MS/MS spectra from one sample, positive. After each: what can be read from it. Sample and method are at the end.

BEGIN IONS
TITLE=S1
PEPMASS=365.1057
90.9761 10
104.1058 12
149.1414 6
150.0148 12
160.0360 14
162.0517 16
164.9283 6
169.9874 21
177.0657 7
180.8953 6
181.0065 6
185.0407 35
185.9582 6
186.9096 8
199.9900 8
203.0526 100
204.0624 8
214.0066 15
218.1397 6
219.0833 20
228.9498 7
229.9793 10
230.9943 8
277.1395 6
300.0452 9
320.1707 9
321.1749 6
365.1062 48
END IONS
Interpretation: Ion formula probably C12H22NaO11+. (p = 0.84). RT 0.3 min.
Peaks: 203.0526 C6H12NaO6+; 219.0833 C7H16NaO6+; 365.1062 C12H22NaO11+ (precursor)

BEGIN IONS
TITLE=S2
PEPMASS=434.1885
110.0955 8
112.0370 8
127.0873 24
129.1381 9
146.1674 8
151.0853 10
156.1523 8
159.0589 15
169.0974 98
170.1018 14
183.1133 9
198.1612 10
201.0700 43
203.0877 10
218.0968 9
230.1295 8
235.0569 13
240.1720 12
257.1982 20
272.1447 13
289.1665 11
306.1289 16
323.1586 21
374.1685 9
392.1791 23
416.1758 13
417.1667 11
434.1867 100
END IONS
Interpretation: Losses from the precursor: C2H2O to 392.1791. Low-mass fragments fit 169.0974 C8H13N2O2+, 129.1381 C7H17N2+, 127.0873 C6H11N2O+. RT 0.7 min.

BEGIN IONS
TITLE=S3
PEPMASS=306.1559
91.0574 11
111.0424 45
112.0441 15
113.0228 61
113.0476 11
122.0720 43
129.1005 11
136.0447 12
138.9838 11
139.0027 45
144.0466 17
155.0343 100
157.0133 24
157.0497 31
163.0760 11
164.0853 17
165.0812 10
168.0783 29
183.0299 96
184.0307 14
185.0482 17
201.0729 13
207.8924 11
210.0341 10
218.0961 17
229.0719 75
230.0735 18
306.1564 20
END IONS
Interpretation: Ion formula probably C13H24NO7+. A better scan would help confirm this. (p = 0.79). RT 0.7 min.
Peaks: 113.0228 C5H5O3+; 122.0720 C8H10O+•; 155.0343 C7H7O4+; 157.0133 C6H5O5+; 157.0497 C7H9O4+; 163.0760 C10H11O2+; 168.0783 C9H12O3+•; 229.0719 C10H13O6+; 306.1564 C13H24NO7+ (precursor)

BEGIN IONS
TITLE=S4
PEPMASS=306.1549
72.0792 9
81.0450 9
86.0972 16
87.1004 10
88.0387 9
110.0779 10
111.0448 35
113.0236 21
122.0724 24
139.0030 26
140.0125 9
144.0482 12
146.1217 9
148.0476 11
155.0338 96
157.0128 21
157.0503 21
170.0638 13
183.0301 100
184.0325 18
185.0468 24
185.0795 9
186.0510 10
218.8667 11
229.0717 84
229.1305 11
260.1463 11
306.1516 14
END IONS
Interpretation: Ion formula probably C13H24NO7+. (p = 0.52). RT 0.7 min.
Peaks: 86.0972 C5H12N+; 88.0387 C3H6NO2+; 111.0448 C6H7O2+; 113.0236 C5H5O3+; 122.0724 C8H10O+•; 155.0338 C7H7O4+; 157.0128 C6H5O5+; 157.0503 C7H9O4+; 229.0717 C10H13O6+; 306.1516 C13H24NO7+ (precursor)

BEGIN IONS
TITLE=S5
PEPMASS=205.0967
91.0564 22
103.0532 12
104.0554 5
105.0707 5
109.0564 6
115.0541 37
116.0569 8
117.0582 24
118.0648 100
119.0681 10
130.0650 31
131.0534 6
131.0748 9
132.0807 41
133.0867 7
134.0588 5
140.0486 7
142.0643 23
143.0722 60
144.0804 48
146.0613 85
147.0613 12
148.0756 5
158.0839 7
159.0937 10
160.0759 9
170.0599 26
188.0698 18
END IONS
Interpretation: Ion C11H13N2O2+, likely [M+H]+ of C11H12N2O2; structure open. A better scan would help confirm this. (p = 0.92). RT 1.1 min.
Ranked candidates for C11H12N2O2 [M+H]+: Tryptophan, NC(Cc1c[nH]c2ccccc12)C(=O)O, p=0.30; not listed, p=0.70
Peaks: 105.0707 C8H9+; 115.0541 C9H7+; 117.0582 C8H7N+•; 118.0648 C8H8N+; 130.0650 C9H8N+; 132.0807 C9H10N+; 143.0722 C10H9N+•; 144.0804 C10H10N+; 148.0756 C9H10NO+; 160.0759 C10H10NO+; 170.0599 C11H8NO+

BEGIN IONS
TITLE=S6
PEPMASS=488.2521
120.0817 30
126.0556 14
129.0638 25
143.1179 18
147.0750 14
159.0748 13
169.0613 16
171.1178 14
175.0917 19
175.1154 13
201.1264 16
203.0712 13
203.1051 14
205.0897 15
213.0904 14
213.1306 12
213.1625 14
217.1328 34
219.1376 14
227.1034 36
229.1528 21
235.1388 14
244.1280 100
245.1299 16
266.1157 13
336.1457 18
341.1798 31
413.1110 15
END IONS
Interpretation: Low-mass fragments fit 171.1178 C13H15+, 169.0613 C7H9N2O3+, 126.0556 C6H8NO2+, 120.0817 C8H10N+. RT 1.6 min.

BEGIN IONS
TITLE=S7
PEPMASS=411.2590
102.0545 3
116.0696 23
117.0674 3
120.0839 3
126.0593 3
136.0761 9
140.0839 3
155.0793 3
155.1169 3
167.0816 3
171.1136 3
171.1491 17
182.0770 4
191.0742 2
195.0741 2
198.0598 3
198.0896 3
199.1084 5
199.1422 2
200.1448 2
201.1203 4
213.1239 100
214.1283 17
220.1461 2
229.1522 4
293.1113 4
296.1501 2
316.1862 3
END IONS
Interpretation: [M+H]+ of C20H34N4O5; probably CC(C)C(N)C(=O)NC(C(=O)N1CCCC1C(=O)N1CCCC1C(=O)O)C(C)C or a near isomer. Likely class: Polypeptides. (p = 0.74). RT 1.6 min.
Ranked candidates for C20H34N4O5 [M+H]+: CC(C)C(N)C(=O)NC(C(=O)N1CCCC1C(=O)N1CCCC1C(=O)O)C(C)C, p=0.74; not listed, p=0.26
Peaks: 136.0761 C8H10NO+; 171.1491 C9H19N2O+; 199.1084 C9H15N2O3+; 213.1239 C10H17N2O3+

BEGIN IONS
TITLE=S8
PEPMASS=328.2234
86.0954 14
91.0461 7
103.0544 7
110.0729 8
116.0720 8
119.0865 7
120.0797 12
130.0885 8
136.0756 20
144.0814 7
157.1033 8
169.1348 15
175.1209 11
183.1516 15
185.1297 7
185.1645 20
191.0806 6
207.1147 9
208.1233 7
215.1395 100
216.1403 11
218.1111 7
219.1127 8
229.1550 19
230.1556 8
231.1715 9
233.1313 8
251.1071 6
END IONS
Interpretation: Ion C16H30N3O4+, likely [M+H]+ of C16H29N3O4; structure open. (p = 0.79). RT 1.8 min.
Ranked candidates for C16H29N3O4 [M+H]+: Ile-Val-Pro, CCC(C)C(N)C(=O)NC(C(=O)N1CCCC1C(=O)O)C(C)C, p=0.05; Leu-Val-Pro, CC(C)CC(N)C(=O)NC(C(=O)N1CCCC1C(=O)O)C(C)C, p=0.04; Leu-Pro-Val, CC(C)CC(N)C(=O)N1CCCC1C(=O)NC(C(=O)O)C(C)C, p=0.04; Ile-Pro-Val, CCC(C)C(N)C(=O)N1CCCC1C(=O)NC(C(=O)O)C(C)C, p=0.04; not listed, p=0.83
Peaks: 103.0544 C8H7+; 119.0865 C9H11+; 136.0756 C8H10NO+; 144.0814 C10H10N+; 185.1297 C9H17N2O2+; 185.1645 C10H21N2O+; 215.1395 C10H19N2O3+; 229.1550 C11H21N2O3+; 231.1715 C11H23N2O3+

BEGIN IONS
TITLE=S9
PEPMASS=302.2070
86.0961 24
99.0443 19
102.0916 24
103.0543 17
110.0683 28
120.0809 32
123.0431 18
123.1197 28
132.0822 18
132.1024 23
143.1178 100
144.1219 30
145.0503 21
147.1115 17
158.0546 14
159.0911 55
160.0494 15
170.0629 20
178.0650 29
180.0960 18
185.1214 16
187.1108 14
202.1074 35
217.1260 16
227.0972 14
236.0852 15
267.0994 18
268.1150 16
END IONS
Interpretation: Ion formula probably C14H28N3O4+. This spectrum alone may not be enough to confirm it. RT 1.9 min.

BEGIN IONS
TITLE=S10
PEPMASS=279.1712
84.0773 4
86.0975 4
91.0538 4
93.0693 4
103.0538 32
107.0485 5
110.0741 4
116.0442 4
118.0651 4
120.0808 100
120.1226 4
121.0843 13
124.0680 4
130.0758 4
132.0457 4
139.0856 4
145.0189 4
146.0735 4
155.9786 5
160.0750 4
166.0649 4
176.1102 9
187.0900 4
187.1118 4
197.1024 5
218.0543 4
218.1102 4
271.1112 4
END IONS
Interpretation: Ion formula probably C15H23N2O3+. Likely class: Carboxylic acids and derivatives. (p = 0.61). RT 1.9 min.
Peaks: 86.0975 C5H12N+; 93.0693 C7H9+; 103.0538 C8H7+; 107.0485 C7H7O+; 118.0651 C8H8N+; 120.0808 C8H10N+

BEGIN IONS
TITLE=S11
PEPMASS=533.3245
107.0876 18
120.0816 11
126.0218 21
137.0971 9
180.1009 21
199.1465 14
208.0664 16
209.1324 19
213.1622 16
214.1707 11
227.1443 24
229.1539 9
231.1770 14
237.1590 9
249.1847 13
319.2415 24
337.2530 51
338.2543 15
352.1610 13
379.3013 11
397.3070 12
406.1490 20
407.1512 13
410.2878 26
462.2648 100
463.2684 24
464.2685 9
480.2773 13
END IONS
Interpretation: Tentatively Taurocholic acid, CC(CCC(=O)NCCS(=O)(=O)O)C1CCC2C3C(O)CC4CC(O)CCC4(C)C3CC(O)C12C or a related isomer (C26H45NO7S, [M+NH4]+). Likely class: Steroids and steroid derivatives. (p = 0.63). RT 2.3 min.
Peaks: 120.0816 C8H10N+; 126.0218 C2H8NO3S+; 137.0971 C9H13O+; 208.0664 C10H12N2OS+•; 227.1443 C16H19O+; 229.1539 C11H21N2O3+; 231.1770 C13H27OS+; 237.1590 C13H21N2O2+; 249.1847 C16H25O2+; 379.3013 C19H43N2O3S+; 397.3070 C22H41N2O4+; 480.2773 C26H42NO5S+

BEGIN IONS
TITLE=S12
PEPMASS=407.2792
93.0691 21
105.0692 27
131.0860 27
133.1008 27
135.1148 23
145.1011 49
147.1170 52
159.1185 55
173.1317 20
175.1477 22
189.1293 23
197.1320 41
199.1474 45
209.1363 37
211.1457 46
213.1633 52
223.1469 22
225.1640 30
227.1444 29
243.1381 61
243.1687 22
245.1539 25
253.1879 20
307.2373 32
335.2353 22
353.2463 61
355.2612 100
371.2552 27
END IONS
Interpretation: The ion is C24H39O5+. A better scan would help confirm this. RT 2.5 min.

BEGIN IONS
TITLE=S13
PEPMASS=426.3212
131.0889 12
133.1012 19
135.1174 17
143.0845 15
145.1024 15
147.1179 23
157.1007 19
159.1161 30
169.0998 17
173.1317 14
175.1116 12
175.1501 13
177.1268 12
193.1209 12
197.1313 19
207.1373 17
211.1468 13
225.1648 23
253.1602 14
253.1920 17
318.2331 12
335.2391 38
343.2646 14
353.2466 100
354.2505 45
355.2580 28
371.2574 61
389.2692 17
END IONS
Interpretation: Ion formula probably C24H44NO5+. Much of the strong signal is not assigned to this ion. RT 2.6 min.

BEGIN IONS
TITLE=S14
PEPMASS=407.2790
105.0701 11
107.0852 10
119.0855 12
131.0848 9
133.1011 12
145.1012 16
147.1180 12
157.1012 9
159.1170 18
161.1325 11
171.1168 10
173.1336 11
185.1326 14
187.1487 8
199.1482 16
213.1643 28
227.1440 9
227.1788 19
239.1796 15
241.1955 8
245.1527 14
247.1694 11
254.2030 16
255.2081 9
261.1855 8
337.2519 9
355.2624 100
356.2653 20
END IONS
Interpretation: The ion is C24H39O5+. Likely class: Steroids and steroid derivatives. (p = 1.00). RT 2.6 min.
Peaks: 105.0701 C8H9+; 107.0852 C8H11+; 119.0855 C9H11+; 131.0848 C10H11+; 133.1011 C10H13+; 145.1012 C11H13+; 157.1012 C12H13+; 159.1170 C12H15+; 161.1325 C12H17+; 171.1168 C13H15+; 173.1336 C13H17+; 185.1326 C14H17+; 187.1487 C14H19+; 199.1482 C15H19+; 213.1643 C16H21+; 227.1788 C17H23+; 241.1955 C18H25+; 245.1527 C16H21O2+; 247.1694 C16H23O2+; 254.2030 C19H26+•; 261.1855 C17H25O2+

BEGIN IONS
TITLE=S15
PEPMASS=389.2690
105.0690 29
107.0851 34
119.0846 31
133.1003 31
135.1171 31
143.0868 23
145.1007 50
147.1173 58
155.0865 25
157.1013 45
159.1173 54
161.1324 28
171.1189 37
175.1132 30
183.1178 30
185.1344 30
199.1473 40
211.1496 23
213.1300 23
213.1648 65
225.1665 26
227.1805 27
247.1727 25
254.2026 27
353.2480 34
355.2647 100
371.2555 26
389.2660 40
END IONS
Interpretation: The ion is C24H37O4+. RT 2.7 min.

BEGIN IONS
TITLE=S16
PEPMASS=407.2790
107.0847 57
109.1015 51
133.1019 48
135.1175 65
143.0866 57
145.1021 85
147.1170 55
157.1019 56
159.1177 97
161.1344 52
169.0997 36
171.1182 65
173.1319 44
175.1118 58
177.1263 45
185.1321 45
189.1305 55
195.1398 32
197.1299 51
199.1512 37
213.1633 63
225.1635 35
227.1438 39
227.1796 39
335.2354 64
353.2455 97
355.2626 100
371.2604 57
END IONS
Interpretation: The ion is C24H39O5+. Likely class: Steroids and steroid derivatives. (p = 1.00). RT 2.7 min.
Peaks: 107.0847 C8H11+; 109.1015 C8H13+; 133.1019 C10H13+; 135.1175 C10H15+; 143.0866 C11H11+; 145.1021 C11H13+; 147.1170 C11H15+; 157.1019 C12H13+; 159.1177 C12H15+; 173.1319 C13H17+; 175.1118 C12H15O+; 185.1321 C14H17+; 213.1633 C16H21+; 227.1796 C17H23+; 371.2604 C24H35O3+

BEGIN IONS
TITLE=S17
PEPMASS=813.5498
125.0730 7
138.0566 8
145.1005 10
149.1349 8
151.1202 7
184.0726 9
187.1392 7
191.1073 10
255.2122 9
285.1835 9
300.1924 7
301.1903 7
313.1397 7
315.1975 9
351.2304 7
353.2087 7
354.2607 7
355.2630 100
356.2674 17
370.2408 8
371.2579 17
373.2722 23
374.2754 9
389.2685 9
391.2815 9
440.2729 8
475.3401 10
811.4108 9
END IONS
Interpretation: The ion is C48H77O10+. A better scan would help confirm this. (p = 0.90). RT 2.7 min.
Ranked candidates for C24H38O5 [2M+H]+: CC(CCC(=O)O)C1CCC2C3C(O)C(=O)C4CC(O)CCC4(C)C3CCC12C, p=0.11; not listed, p=0.89
Peaks: 145.1005 C11H13+; 191.1073 C12H15O2+; 255.2122 C19H27+; 315.1975 C20H27O3+; 355.2630 C24H35O2+; 371.2579 C24H35O3+; 389.2685 C24H37O4+; 475.3401 C29H47O5+

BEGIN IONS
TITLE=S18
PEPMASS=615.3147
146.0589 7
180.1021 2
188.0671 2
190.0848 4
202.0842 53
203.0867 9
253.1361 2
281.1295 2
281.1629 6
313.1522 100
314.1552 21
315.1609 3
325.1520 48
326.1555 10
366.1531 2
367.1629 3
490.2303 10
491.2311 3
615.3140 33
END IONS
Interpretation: [M+Na]+ of C33H44N4O6, probably Urobilinogen, CCC1=C(C)C(Cc2[nH]c(Cc3[nH]c(CC4NC(=O)C(C)=C4CC)c(C)c3CCC(=O)O)c(CCC(=O)O)c2C)NC1=O. Likely class: Tetrapyrroles and derivatives. (p = 0.72). RT 2.7 min.
Ranked candidates for C33H44N4O6 [M+Na]+: Urobilinogen, CCC1=C(C)C(Cc2[nH]c(Cc3[nH]c(CC4NC(=O)C(C)=C4CC)c(C)c3CCC(=O)O)c(CCC(=O)O)c2C)NC1=O, p=0.72; CCC1=C(C)C(Cc2[nH]c(Cc3[nH]c(CC4NC(=O)C(CC)=C4C)c(C)c3CCC(=O)O)c(CCC(=O)O)c2C)NC1=O, p=0.08; not listed, p=0.20
Peaks: 202.0842 C10H13NNaO2+; 281.1629 C16H22N2NaO+; 490.2303 C26H33N3NaO5+; 615.3140 C33H44N4NaO6+ (precursor)

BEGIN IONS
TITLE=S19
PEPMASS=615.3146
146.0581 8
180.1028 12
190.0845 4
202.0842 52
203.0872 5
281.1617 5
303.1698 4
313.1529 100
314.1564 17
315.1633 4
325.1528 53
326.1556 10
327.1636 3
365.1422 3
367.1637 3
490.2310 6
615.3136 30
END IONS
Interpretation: [M+Na]+ of C33H44N4O6, probably Urobilinogen, CCC1=C(C)C(Cc2[nH]c(Cc3[nH]c(CC4NC(=O)C(C)=C4CC)c(C)c3CCC(=O)O)c(CCC(=O)O)c2C)NC1=O. Likely class: Tetrapyrroles and derivatives. (p = 0.72). RT 2.7 min.
Ranked candidates for C33H44N4O6 [M+Na]+: Urobilinogen, CCC1=C(C)C(Cc2[nH]c(Cc3[nH]c(CC4NC(=O)C(C)=C4CC)c(C)c3CCC(=O)O)c(CCC(=O)O)c2C)NC1=O, p=0.72; CCC1=C(C)C(Cc2[nH]c(Cc3[nH]c(CC4NC(=O)C(CC)=C4C)c(C)c3CCC(=O)O)c(CCC(=O)O)c2C)NC1=O, p=0.08; not listed, p=0.20
Peaks: 146.0581 C7H9NNaO+; 180.1028 C10H14NO2+; 202.0842 C10H13NNaO2+; 313.1529 C16H22N2NaO3+; 315.1633 C11H24N4NaO5+; 490.2310 C26H33N3NaO5+; 615.3136 C33H44N4NaO6+ (precursor)

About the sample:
Organism: Mus musculus
MS platform: impact
Material: feces
Genotype: ApoE knockout
Data set: ApoE-Knockout Mice Hypoxia Antibiotics
